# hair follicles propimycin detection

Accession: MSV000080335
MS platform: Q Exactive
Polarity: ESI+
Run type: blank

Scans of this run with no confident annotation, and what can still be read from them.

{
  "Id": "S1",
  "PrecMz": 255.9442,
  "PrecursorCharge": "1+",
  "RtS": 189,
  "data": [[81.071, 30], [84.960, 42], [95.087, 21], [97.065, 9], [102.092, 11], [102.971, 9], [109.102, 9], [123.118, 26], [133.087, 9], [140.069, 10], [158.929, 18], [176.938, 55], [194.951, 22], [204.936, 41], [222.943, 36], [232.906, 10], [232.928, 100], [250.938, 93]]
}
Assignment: Reads as inorganic or metal-containing ion. Estimated probability 0.80.

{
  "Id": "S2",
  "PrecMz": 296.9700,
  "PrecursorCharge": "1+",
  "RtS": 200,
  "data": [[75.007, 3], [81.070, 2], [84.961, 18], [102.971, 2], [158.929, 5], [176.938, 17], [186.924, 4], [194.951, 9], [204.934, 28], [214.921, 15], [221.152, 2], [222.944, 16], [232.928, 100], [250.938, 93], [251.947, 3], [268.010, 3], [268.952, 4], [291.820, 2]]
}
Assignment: Reads as inorganic or metal-containing ion. Estimated probability 0.80.

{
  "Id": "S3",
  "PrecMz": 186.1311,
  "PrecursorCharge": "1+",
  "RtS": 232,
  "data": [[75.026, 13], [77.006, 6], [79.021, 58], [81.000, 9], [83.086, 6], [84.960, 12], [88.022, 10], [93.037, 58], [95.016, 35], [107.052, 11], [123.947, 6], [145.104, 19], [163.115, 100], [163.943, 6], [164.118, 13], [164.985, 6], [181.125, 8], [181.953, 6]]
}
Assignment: Fragments with one fitting formula: 83.086 C6H11+.

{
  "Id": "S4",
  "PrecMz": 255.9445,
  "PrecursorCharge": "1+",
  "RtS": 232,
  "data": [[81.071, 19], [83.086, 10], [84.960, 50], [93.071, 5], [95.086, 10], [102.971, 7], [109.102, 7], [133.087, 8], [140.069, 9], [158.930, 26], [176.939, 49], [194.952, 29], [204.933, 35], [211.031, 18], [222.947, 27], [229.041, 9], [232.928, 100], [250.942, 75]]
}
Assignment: Reads as inorganic or metal-containing ion. Estimated probability 0.80.

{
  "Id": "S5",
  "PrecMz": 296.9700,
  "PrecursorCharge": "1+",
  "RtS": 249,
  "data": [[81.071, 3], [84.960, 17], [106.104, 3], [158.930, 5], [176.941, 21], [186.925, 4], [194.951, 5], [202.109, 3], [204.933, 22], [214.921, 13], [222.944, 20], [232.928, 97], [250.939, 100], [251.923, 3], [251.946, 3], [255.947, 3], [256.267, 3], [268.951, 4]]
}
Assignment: Reads as inorganic or metal-containing ion. Estimated probability 0.80.

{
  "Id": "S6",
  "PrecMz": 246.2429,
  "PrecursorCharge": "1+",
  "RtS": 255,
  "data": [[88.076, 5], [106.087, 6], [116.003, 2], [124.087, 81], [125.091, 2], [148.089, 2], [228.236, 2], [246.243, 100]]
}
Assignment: Ion formula C14H32NO2+; adduct and structure open.

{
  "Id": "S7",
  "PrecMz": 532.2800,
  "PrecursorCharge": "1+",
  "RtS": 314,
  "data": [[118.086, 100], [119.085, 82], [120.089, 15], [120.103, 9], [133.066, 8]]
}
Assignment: Fragments with one fitting formula: 120.103 C5H14NO2+, 119.085 C9H11+, 118.086 C5H12NO2+.

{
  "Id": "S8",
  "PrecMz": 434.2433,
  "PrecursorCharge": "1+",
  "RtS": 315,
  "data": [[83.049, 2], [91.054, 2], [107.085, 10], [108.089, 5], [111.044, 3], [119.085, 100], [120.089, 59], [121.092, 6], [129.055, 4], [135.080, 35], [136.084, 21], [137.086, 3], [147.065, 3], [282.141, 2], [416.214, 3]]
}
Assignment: Fragments with one fitting formula: 119.085 C9H11+, 107.085 C8H11+.

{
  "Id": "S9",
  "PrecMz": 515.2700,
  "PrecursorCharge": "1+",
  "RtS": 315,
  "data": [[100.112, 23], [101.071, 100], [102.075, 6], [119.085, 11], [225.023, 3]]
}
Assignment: Fragments with one fitting formula: 119.085 C9H11+, 101.071 C4H9N2O+, 100.112 C6H14N+.

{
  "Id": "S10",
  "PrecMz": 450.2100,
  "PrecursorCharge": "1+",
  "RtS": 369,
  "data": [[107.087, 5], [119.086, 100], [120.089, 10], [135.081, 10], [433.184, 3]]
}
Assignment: Candidate ion formulas, none certain: C18H32N3O10+ 0.51. Assuming C18H32N3O10+: peaks explained: 135.081 C9H11O+, 119.086 C9H11+, 107.087 C8H11+.

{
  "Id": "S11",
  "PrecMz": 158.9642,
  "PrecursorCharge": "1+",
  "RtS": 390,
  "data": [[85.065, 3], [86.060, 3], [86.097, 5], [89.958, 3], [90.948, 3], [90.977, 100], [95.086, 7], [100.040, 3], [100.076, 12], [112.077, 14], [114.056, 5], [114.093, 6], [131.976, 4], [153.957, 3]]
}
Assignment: No annotation.

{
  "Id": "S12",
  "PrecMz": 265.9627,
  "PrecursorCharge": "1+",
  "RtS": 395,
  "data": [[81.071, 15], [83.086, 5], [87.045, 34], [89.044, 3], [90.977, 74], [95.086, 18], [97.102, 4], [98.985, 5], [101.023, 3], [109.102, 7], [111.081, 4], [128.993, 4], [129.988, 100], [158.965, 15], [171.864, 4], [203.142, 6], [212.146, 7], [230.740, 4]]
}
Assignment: Reads as inorganic or metal-containing ion. Estimated probability 0.80.

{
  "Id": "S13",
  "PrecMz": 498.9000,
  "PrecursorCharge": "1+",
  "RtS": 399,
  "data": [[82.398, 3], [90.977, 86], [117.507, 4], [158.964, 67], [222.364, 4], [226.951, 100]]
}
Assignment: Reads as salt cluster ion (C7H3O10F6Na6+). Estimated probability 0.96.

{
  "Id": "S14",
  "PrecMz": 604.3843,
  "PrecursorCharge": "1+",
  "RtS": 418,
  "data": [[87.044, 31, "C4H7O2+"], [108.866, 3], [121.066, 15, "C8H9O+"], [129.989, 15], [158.966, 4], [163.077, 15], [177.127, 100, "C12H17O+ (piece *Cc1cc(C)c(O)c(C(C)(C)C)c1)"], [178.133, 12], [207.101, 58, "C12H15O3+"], [208.107, 12], [219.141, 6], [226.953, 6], [263.164, 62, "C16H23O3+ (piece *CCOC(=O)CCc1cc(C)c(O)c(C(C)(C)C)c1)"], [264.171, 6], [265.965, 15], [301.747, 3], [424.036, 3], [477.385, 3]]
}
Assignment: [M+NH4]+ of C34H50O8, probably Cc1cc(CCC(=O)OCCOCCOCCOC(=O)CCc2cc(C)c(O)c(C(C)(C)C)c2)cc(C(C)(C)C)c1O. Estimated probability 0.84.
Structure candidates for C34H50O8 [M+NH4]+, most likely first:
Cc1cc(CCC(=O)OCCOCCOCCOC(=O)CCc2cc(C)c(O)c(C(C)(C)C)c2)cc(C(C)(C)C)c1O 0.84
not listed 0.16

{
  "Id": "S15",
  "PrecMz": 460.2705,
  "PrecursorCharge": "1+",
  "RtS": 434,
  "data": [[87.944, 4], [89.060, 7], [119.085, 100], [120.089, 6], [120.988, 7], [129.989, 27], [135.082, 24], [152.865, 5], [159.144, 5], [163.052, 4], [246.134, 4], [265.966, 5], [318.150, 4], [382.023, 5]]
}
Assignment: Fragments with one fitting formula: 119.085 C9H11+, 89.060 C4H9O2+.

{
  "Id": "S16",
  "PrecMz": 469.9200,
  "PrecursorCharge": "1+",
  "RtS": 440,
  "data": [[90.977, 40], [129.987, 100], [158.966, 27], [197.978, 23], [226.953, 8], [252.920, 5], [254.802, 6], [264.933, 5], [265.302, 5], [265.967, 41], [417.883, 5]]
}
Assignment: Reads as inorganic or metal-containing ion. Estimated probability 0.80.

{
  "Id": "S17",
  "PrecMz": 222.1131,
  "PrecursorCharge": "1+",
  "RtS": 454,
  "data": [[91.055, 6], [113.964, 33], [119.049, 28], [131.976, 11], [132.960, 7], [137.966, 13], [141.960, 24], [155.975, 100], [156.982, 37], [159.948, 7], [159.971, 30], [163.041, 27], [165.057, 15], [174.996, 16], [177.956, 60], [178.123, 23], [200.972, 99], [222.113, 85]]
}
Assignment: Ion formula C12H16NO3+; adduct and structure open. A better scan would help confirm this. Some main peaks are unassigned, so the spectrum may be mixed.

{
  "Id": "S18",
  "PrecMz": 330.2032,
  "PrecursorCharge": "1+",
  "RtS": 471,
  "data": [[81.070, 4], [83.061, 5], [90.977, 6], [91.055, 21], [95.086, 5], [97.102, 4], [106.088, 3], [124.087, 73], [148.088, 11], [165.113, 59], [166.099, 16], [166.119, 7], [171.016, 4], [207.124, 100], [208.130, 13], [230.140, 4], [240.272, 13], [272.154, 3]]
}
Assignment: Fragments with one fitting formula: 91.055 C7H7+, 83.061 C4H7N2+. Often a marker: 91.055 (benzyl or tropylium); isomers are possible. Candidate ion formulas, none certain: C15H28N3O5+ 0.18.

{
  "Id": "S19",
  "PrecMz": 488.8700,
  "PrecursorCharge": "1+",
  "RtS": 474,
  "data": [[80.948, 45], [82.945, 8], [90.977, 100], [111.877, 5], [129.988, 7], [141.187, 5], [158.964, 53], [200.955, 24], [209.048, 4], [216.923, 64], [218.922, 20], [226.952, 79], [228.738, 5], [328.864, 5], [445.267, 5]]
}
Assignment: Reads as inorganic or metal-containing ion. Estimated probability 0.80.

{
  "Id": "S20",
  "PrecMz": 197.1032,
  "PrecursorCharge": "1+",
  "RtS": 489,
  "data": [[85.077, 18, "C4H9N2+"], [90.977, 20], [96.056, 14, "C4H6N3+"], [97.077, 12, "C5H9N2+"], [100.077, 12, "C5H10NO+"], [110.071, 37, "C5H8N3+"], [112.087, 22, "C5H10N3+"], [113.082, 63, "C4H9N4+"], [114.104, 14, "C5H12N3+"], [129.988, 100], [137.082, 75, "C6H9N4+"], [138.068, 13], [138.104, 17], [151.098, 32, "C7H11N4+"], [153.115, 17], [155.093, 98, "C6H11N4O+"], [179.093, 98, "C8H11N4O+"], [197.104, 43, "precursor"]]
}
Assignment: Likely formula C8H12N4O2 ([M+H]+, ion C8H13N4O2+). Estimated probability 0.86.

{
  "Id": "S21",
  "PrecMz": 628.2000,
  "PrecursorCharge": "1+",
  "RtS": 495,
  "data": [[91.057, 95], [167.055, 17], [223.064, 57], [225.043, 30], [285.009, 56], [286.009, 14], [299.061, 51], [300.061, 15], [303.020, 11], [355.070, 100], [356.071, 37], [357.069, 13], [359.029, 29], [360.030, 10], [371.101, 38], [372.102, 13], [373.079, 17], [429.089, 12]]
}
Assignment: Reads as siloxane background ion. Estimated probability 0.95.

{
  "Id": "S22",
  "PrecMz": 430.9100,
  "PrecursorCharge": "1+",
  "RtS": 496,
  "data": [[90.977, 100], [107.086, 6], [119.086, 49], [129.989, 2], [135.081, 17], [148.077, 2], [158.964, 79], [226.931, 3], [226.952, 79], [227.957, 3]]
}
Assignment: Reads as inorganic or metal-containing ion. Estimated probability 0.80.

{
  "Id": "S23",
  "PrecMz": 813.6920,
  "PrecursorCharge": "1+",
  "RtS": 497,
  "data": [[81.070, 12, "C6H9+"], [83.086, 8, "C6H11+"], [85.101, 6, "C6H13+"], [86.097, 8, "C5H12N+"], [93.070, 3, "C7H9+"], [95.085, 17, "C7H11+"], [97.101, 8, "C7H13+"], [109.101, 8, "C8H13+"], [121.101, 6, "C9H13+"], [123.118, 6, "C9H15+"], [125.001, 4, "C2H6O4P+"], [135.118, 4, "C10H15+"], [184.073, 80, "C5H15NO4P+"], [339.291, 9], [340.299, 4, "C24H38N+"], [447.354, 3], [557.464, 4], [813.693, 100, "precursor"]]
}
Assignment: A weak lead: SM 42:2;O2, C47H93N2O6P, [M+H]+. Another ion of the same compound would help confirm this. Estimated probability 0.55.

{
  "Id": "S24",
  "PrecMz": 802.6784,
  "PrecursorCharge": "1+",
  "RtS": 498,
  "data": [[81.071, 3], [86.096, 12, "C5H12N+"], [95.086, 4], [125.000, 4, "C2H6O4P+"], [184.050, 3], [184.073, 100, "C5H15NO4P+"], [185.077, 7]]
}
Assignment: Probably PC O-38:1, C46H92NO7P, as [M+H]+. Estimated probability 0.88.

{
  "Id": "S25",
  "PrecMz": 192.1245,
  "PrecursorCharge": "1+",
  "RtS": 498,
  "data": [[83.061, 17, "C4H7N2+"], [108.056, 20, "C5H6N3+"], [109.076, 38, "C6H9N2+"], [110.071, 78, "C5H8N3+"], [111.080, 34], [111.092, 24, "C6H11N2+"], [112.087, 27, "C5H10N3+"], [122.071, 18, "C6H8N3+"], [124.087, 28, "C6H10N3+"], [134.071, 25, "C7H8N3+"], [135.044, 36], [136.087, 32, "C7H10N3+"], [149.082, 60, "C7H9N4+"], [150.104, 37], [151.098, 75, "C7H11N4+"], [165.064, 23], [175.098, 31, "C9H11N4+"], [192.124, 100, "precursor"]]
}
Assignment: Best ion formula, uncertain: C9H14N5+. Estimated probability 0.88.
